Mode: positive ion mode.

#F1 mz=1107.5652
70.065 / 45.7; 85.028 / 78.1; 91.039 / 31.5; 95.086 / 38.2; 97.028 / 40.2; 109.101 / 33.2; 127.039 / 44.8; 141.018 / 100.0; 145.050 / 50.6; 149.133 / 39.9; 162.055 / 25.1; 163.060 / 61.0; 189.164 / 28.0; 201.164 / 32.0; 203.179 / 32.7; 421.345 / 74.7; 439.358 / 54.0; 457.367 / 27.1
Low-mass fragments fit 149.133 C11H17+, 109.101 C8H13+, 95.086 C7H11+, 91.039 C3H7O3+, 85.028 C4H5O2+, 70.065 C4H8N+. Formula: undetermined. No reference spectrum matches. RT 3.3 min.

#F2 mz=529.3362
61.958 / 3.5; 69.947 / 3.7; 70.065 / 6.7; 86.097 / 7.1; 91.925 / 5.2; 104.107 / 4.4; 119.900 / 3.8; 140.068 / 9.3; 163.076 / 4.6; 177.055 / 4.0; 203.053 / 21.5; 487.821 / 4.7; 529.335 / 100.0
Low-mass fragments fit 104.107 C5H14NO+, 86.097 C5H12N+, 70.065 C4H8N+. Formula: undetermined. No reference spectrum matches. RT 3.3 min.

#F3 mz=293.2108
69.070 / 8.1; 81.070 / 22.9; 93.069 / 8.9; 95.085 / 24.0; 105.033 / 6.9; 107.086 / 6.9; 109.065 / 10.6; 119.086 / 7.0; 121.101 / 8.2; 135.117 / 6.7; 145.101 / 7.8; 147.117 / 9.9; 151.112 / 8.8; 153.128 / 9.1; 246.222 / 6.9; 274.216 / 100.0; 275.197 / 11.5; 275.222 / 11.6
Composition C18H29O3+; not identified further. RT 3.3 min.

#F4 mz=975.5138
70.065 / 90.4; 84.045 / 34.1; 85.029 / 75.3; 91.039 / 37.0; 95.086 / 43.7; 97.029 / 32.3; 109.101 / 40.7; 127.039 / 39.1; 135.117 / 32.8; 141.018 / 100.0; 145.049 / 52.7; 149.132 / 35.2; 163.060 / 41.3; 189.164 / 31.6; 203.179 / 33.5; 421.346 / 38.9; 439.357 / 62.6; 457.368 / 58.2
Low-mass fragments fit 149.132 C11H17+, 135.117 C10H15+, 127.039 C6H7O3+, 109.101 C8H13+, 97.029 C5H5O2+, 95.086 C7H11+, 91.039 C3H7O3+, 85.029 C4H5O2+, 84.045 C4H6NO+, 70.065 C4H8N+. Formula: undetermined. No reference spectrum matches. RT 3.4 min.

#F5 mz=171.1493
72.045 / 29.2 <C3H6NO+>; 72.081 / 9.0 <C4H10N+>; 83.086 / 6.9 <C6H11+>; 88.953 / 21.9; 89.071 / 42.4 <C3H9N2O+>; 100.112 / 100.0 <C6H14N+>; 101.115 / 6.9; 106.963 / 4.2; 113.107 / 19.9 <C6H13N2+>; 130.061 / 30.5; 130.966 / 9.4; 142.146 / 74.0; 143.150 / 6.5; 148.977 / 21.6; 171.149 / 51.6 <precursor>
Likely formula C9H18N2O ([M+H]+, ion C9H19N2O+). RT 3.5 min.

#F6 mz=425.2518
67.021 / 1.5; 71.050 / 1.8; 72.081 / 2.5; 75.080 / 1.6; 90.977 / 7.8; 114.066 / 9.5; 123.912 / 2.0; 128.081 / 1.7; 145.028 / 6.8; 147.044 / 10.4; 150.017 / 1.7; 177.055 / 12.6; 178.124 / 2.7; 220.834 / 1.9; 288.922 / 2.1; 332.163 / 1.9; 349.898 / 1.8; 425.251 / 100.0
Low-mass fragments fit 75.080 C4H11O+, 72.081 C4H10N+, 71.050 C4H7O+. Formula: undetermined. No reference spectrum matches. RT 3.5 min.

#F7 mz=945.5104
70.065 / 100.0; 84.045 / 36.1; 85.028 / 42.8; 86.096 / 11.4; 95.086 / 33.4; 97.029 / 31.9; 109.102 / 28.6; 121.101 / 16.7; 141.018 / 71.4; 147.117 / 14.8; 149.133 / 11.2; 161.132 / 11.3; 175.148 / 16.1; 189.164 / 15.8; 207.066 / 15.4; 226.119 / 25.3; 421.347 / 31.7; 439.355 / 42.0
Low-mass fragments fit 161.132 C12H17+, 149.133 C11H17+, 147.117 C11H15+, 121.101 C9H13+, 109.102 C8H13+, 97.029 C5H5O2+, 95.086 C7H11+, 86.096 C5H12N+, 85.028 C4H5O2+, 84.045 C4H6NO+, 70.065 C4H8N+. Formula: undetermined. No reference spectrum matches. RT 3.5 min.

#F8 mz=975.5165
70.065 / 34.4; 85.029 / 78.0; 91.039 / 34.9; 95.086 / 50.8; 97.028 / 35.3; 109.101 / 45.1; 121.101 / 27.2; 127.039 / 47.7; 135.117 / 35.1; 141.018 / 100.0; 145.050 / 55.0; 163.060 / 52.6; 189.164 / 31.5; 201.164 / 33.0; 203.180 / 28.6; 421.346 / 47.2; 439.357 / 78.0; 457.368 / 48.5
Low-mass fragments fit 135.117 C10H15+, 121.101 C9H13+, 109.101 C8H13+, 97.028 C5H5O2+, 95.086 C7H11+, 91.039 C3H7O3+, 85.029 C4H5O2+, 70.065 C4H8N+. Formula: undetermined. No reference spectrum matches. RT 3.6 min.

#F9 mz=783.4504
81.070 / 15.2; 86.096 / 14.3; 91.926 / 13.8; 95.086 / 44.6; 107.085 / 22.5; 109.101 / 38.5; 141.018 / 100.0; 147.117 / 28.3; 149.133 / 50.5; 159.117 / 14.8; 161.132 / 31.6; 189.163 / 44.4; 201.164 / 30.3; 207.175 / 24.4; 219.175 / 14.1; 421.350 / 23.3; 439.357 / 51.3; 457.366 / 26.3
Low-mass fragments fit 161.132 C12H17+, 159.117 C12H15+, 149.133 C11H17+, 147.117 C11H15+, 109.101 C8H13+, 107.085 C8H11+, 95.086 C7H11+, 86.096 C5H12N+, 81.070 C6H9+. Formula: undetermined. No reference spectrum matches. RT 3.6 min.

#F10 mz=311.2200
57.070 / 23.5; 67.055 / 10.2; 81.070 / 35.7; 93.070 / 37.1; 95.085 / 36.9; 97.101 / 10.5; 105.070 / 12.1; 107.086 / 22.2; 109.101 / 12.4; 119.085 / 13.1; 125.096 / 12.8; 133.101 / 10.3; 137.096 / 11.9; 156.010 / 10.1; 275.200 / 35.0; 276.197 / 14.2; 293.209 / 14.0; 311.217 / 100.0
Neutral losses: H2O to 293.209, 2 H2O to 275.200. Low-mass fragments fit 133.101 C10H13+, 119.085 C9H11+, 109.101 C8H13+, 107.086 C8H11+, 105.070 C8H9+, 97.101 C7H13+, 95.085 C7H11+, 93.070 C7H9+, 81.070 C6H9+, 67.055 C5H7+, 57.070 C4H9+. Formula: undetermined. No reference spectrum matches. RT 3.9 min.

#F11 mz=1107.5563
85.028 / 64.7 <C4H5O2+>; 91.039 / 34.7 <C3H7O3+>; 95.085 / 35.9 <C7H11+>; 97.028 / 48.1 <C5H5O2+>; 109.101 / 37.4 <C8H13+>; 127.039 / 41.0 <C6H7O3+>; 135.117 / 22.6 <C10H15+>; 141.018 / 100.0 <C6H5O4+>; 145.049 / 48.7 <C6H9O4+>; 149.132 / 32.5 <C11H17+>; 163.060 / 43.1 <C6H11O5+>; 177.164 / 24.0 <C13H21+>; 189.163 / 25.1 <C14H21+>; 201.164 / 25.3 <C15H21+>; 203.179 / 26.3 <C15H23+>; 421.346 / 71.2 <C30H45O+>; 439.357 / 76.3 <C30H47O2+>; 457.367 / 40.5 <C30H49O3+>
[M+H]+ of C53H86O24; a weak lead is CC1(C)CC2C3=CCC4C5(C)CCC(OC6OC(C(=O)O)C(O)C(O)C6OC6OC(CO)C(O)C(O)C6OC6OC(CO)C(O)C(O)C6O)C(C)(CO)C5CCC4(C)C3(C)CCC2(C)C(OC2OCC(O)C(O)C2O)C1O or something close to it. Class: Prenol lipids. RT 4.0 min.
Possible structures for C53H86O24 [M+H]+ (probability): Soyasaponin A2, CC1(C)CC2C3=CCC4C5(C)CCC(OC6OC(C(=O)O)C(O)C(O)C6OC6OC(CO)C(O)C(O)C6O)C(C)(CO)C5CCC4(C)C3(C)CCC2(C)C(OC2OCC(O)C(OC3OC(CO)C(O)C(O)C3O)C2O)C1O, p=30%; CC1(C)CC2C3=CCC4C5(C)CCC(OC6OC(C(=O)O)C(O)C(O)C6OC6OC(CO)C(O)C(O)C6O)C(C)(CO)C5CCC4(C)C3(C)CCC2(C)C(OC2OCC(O)C(O)C2OC2OC(CO)C(O)C(O)C2O)C1O, p=12%; CC1(C)CC2C3=CCC4C5(C)CCC(OC6OC(C(=O)O)C(O)C(O)C6OC6OC(CO)C(O)C(O)C6OC6OC(CO)C(O)C(O)C6O)C(C)(CO)C5CCC4(C)C3(C)CCC2(C)C(OC2OCC(O)C(O)C2O)C1O, p=6%; CC1(C)CC(O)C2(CO)C(O)CC3(C)C(=CCC4C5(C)CCC(OC6OC(C(=O)O)C(O)C(OC7OCC(O)C(O)C7OC7OC(CO)C(O)C(O)C7O)C6OC6OC(CO)C(O)C(O)C6O)C(C)(C)C5CCC43C)C2C1, p=6%; other, p=46%

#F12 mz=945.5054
85.028 / 47.9 <C4H5O2+>; 95.086 / 40.7 <C7H11+>; 97.028 / 27.2 <C5H5O2+>; 107.085 / 23.9 <C8H11+>; 109.028 / 26.0 <C6H5O2+>; 109.101 / 30.3 <C8H13+>; 121.101 / 28.1 <C9H13+>; 127.039 / 20.9 <C6H7O3+>; 135.117 / 23.7 <C10H15+>; 141.018 / 100.0 <C6H5O4+>; 149.132 / 22.9 <C11H17+>; 159.029 / 21.0 <C6H7O5+>; 175.148 / 26.9 <C13H19+>; 189.164 / 21.4 <C14H21+>; 201.163 / 21.8 <C15H21+>; 421.345 / 36.2 <C30H45O+>; 439.356 / 59.4 <C30H47O2+>; 457.367 / 57.5 <C30H49O3+>
Likely formula C47H76O19 ([M+H]+, ion C47H77O19+). RT 4.0 min.
Possible structures for C47H76O19 [M+H]+ (probability): Kudzusaponin SA2, CC1(C)CC2C3=CCC4C5(C)CCC(OC6OC(C(=O)O)C(O)C(O)C6OC6OC(CO)C(O)C(O)C6O)C(C)(CO)C5CCC4(C)C3(C)CCC2(C)C(OC2OCC(O)C(O)C2O)C1O, p=15%; other, p=85%

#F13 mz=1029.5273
69.034 / 39.0 <C4H5O+>; 83.049 / 35.4 <C5H7O+>; 85.029 / 100.0 <C4H5O2+>; 95.086 / 49.8 <C7H11+>; 109.101 / 40.3 <C8H13+>; 111.044 / 58.7 <C6H7O2+>; 127.039 / 50.7 <C6H7O3+>; 129.055 / 47.4 <C6H9O3+>; 141.018 / 73.0 <C6H5O4+>; 159.029 / 37.8 <C6H7O5+>; 163.148 / 35.3 <C12H19+>; 175.148 / 37.8 <C13H19+>; 203.180 / 50.9 <C15H23+>; 215.055 / 42.1 <C9H11O6+>; 231.050 / 81.2 <C9H11O7+>; 249.059 / 37.3 <C9H13O8+>; 423.362 / 89.4 <C30H47O+>; 441.373 / 64.9 <C30H49O2+>
[M+H]+ of C51H80O21; a weak lead is Pisumsaponin I, CC1OC(OC2C(OC3C(OC4CCC5(C)C(CCC6(C)C5CC=C5C7CC(C)(C)CC(OC(=O)CC(=O)O)C7(C)CCC56C)C4(C)CO)OC(C(=O)O)C(O)C3O)OC(CO)C(O)C2O)C(O)C(O)C1O or something close to it. RT 4.4 min.

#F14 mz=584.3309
60.081 / 4.7 <C3H10N+>; 86.097 / 17.8 <C5H12N+>; 104.107 / 65.6 <C5H14NO+>; 125.000 / 7.2 <C2H6O4P+>; 184.073 / 100.0 <C5H15NO4P+>; 185.076 / 5.4; 566.325 / 7.8 <C30H49NO7P+>
A weak lead: LPC 22:6;O, C30H50NO8P, [M+H]+. RT 4.5 min.

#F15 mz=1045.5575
71.049 / 10.7 <C4H7O+>; 85.028 / 51.2 <C4H5O2+>; 95.086 / 22.0 <C7H11+>; 109.101 / 28.1 <C8H13+>; 129.054 / 10.7 <C6H9O3+>; 133.101 / 9.9 <C10H13+>; 141.018 / 37.3 <C6H5O4+>; 147.117 / 9.7 <C11H15+>; 177.164 / 11.5 <C13H21+>; 189.163 / 11.8 <C14H21+>; 201.164 / 21.8 <C15H21+>; 203.179 / 23.0 <C15H23+>; 215.180 / 11.8 <C16H23+>; 217.195 / 21.2 <C16H25+>; 243.210 / 10.3 <C18H27+>; 405.351 / 19.3 <C30H45+>; 423.362 / 100.0 <C30H47O+>; 424.365 / 27.6
Likely formula C52H84O21 ([M+H]+, ion C52H85O21+). RT 4.5 min.

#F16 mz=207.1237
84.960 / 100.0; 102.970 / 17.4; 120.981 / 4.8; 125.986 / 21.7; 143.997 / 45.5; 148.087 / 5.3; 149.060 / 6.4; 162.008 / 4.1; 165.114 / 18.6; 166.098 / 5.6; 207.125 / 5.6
Ion formula probably C10H15N4O+. This spectrum alone may not be enough to confirm it. Some main peaks are unassigned, so the spectrum may be mixed. RT 4.6 min.

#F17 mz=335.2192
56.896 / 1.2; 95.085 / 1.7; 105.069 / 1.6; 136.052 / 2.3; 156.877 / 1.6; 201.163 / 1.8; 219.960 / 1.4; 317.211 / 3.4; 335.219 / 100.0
Ion formula probably C18H32NaO4+. RT 4.7 min.

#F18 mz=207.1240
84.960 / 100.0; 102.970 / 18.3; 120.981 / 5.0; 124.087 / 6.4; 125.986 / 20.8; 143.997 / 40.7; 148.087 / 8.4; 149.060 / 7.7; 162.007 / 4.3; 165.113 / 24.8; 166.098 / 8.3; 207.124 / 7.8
Composition C10H15N4O+; not identified further. Another ion of the same compound would help confirm this. Some main peaks are unassigned, so the spectrum may be mixed. RT 4.8 min.

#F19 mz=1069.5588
71.050 / 27.5 <C4H7O+>; 85.028 / 69.7 <C4H5O2+>; 95.085 / 33.8 <C7H11+>; 109.101 / 30.4 <C8H13+>; 127.039 / 41.9 <C6H7O3+>; 129.055 / 22.2 <C6H9O3+>; 135.117 / 19.4 <C10H15+>; 141.018 / 44.7 <C6H5O4+>; 145.050 / 62.0 <C6H9O4+>; 149.133 / 21.0 <C11H17+>; 177.164 / 21.0 <C13H21+>; 189.164 / 21.9 <C14H21+>; 201.164 / 23.2 <C15H21+>; 203.179 / 34.0 <C15H23+>; 217.195 / 34.8 <C16H25+>; 405.352 / 24.9 <C30H45+>; 423.363 / 100.0 <C30H47O+>; 424.366 / 35.7
Likely Soyasaponin bg, CC1=C(O)C(=O)CC(OC2CC(C)(C)CC3C4=CCC5C6(C)CCC(OC7OC(C(=O)O)C(O)C(O)C7OC7OC(CO)C(O)C(O)C7OC7OC(C)C(O)C(O)C7O)C(C)(CO)C6CCC5(C)C4(C)CCC23C)O1 or a close isomer (C54H84O21, [M+H]+). RT 4.8 min.
Possible structures (probability): Soyasaponin bg, CC1=C(O)C(=O)CC(OC2CC(C)(C)CC3C4=CCC5C6(C)CCC(OC7OC(C(=O)O)C(O)C(O)C7OC7OC(CO)C(O)C(O)C7OC7OC(C)C(O)C(O)C7O)C(C)(CO)C6CCC5(C)C4(C)CCC23C)O1 as [M+H]+, p=21%; Primulic acid, CC1OC(OC2C(OC3CCC4(C)C(CCC5(C)C4CC=C4C6CC(C)(C)CCC6(CO)C(O)CC45C)C3(C)C)OC(C(=O)O)C(OC3OC(COC4OC(CO)C(O)C(O)C4O)C(O)C(O)C3O)C2O)C(O)C(O)C1O as [M+H-2H2O]+, p=3%; other, p=76%

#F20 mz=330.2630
67.055 / 53.0 <C5H7+>; 69.070 / 41.7 <C5H9+>; 71.086 / 30.2 <C5H11+>; 79.054 / 31.1 <C6H7+>; 81.070 / 66.2 <C6H9+>; 85.101 / 35.4 <C6H13+>; 93.070 / 55.6 <C7H9+>; 95.086 / 100.0 <C7H11+>; 97.101 / 28.4 <C7H13+>; 99.080 / 29.6 <C6H11O+>; 107.086 / 41.4 <C8H11+>; 109.101 / 32.6 <C8H13+>; 113.096 / 47.0 <C7H13O+>; 121.101 / 76.4 <C9H13+>; 139.112 / 39.9 <C9H15O+>; 147.117 / 31.2 <C11H15+>; 277.216 / 46.6 <C18H29O2+>; 295.226 / 34.8 <C18H31O3+>
[M+NH4]+ of C18H32O4; a weak lead is CCCCCC1OC1CC1OC1CCCCCCCC(=O)O or something close to it. RT 5.1 min.
Possible structures for C18H32O4 [M+NH4]+ (probability): CCCCCC1OC1CC1OC1CCCCCCCC(=O)O, p=41%; other, p=59%

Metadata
Organism: Mus musculus
Instrument: Q Exactive
Study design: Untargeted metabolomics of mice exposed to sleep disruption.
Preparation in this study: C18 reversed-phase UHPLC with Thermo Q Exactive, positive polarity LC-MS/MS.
Sample metadata: treatment: sleep disruption (group not specified); strain: C57BL/6N; method: C18 reversed-phase UHPLC, positive mode, Q Exactive
Study: ONR MouseStudy
